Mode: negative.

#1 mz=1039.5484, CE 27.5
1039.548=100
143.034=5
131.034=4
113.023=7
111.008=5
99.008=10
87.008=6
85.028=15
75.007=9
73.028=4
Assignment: Best ion formula, uncertain: C53H83O20-.

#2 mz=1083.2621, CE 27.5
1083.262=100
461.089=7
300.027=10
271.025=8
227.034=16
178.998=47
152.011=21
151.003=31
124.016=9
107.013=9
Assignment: Best ion formula, uncertain: C50H51O27-. Confidence 0.63.

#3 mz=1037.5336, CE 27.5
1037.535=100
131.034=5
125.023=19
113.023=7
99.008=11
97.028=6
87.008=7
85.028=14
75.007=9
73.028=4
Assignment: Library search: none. No formula scored well.

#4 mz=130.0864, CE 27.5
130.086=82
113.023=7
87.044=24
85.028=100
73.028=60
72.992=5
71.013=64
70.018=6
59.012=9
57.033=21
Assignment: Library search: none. No formula scored well. Losses from the precursor: C2H7N to 85.028, C3H9N to 71.013.

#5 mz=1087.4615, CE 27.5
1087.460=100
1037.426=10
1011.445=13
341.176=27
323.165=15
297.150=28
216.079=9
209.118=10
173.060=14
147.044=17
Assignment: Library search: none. No formula scored well.

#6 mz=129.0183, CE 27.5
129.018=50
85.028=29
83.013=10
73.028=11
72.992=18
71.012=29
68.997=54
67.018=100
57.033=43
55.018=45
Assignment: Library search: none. No formula scored well. Losses from the precursor: CO2 to 85.028, C2H4O2 to 68.997, C2H2O3 to 55.018.

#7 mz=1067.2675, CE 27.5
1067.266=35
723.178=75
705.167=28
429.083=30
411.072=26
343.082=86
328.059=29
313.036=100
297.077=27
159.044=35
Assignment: Assigned ions: 723.178 C32H35O19-, 705.167 C32H33O18-, 429.083 C21H17O10-, 343.082 C18H15O7-, 313.036 C16H9O7-, 159.044 C10H7O2-. Best ion formula, uncertain: C50H51O26-. Confidence 0.61.

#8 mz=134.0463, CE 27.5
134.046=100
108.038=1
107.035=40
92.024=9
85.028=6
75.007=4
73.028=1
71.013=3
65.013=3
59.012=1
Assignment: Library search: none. No formula scored well. Losses from the precursor: HCN to 107.035. Low-mass fragments fit 107.035 C3H7O4-.

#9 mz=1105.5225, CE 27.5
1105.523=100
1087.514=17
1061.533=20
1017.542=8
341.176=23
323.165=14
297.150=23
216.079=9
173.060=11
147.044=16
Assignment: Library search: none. No formula scored well. Losses from the precursor: H2O to 1087.514, CO2 to 1061.533.

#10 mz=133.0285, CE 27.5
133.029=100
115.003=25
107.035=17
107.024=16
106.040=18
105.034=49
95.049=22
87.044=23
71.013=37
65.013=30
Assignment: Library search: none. No formula scored well. Losses from the precursor: CO to 105.034.

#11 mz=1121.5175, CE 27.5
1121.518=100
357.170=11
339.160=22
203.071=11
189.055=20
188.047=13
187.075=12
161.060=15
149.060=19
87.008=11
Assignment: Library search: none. No formula scored well.

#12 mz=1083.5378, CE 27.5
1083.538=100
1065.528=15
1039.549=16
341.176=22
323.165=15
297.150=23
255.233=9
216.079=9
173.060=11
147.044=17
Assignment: Best ion formula, uncertain: C54H83O22-. Confidence 0.57.

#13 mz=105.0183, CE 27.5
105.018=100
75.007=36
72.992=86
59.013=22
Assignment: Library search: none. No formula scored well. Losses from the precursor: CH2O to 75.007, CH4O to 72.992, CH2O2 to 59.013.

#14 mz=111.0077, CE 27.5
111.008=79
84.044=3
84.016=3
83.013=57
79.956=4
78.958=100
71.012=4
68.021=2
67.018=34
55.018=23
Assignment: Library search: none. No formula scored well. Losses from the precursor: CO to 83.013, CO2 to 67.018.

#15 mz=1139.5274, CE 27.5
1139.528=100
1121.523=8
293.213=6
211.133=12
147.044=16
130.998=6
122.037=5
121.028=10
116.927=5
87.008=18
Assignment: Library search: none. No formula scored well.
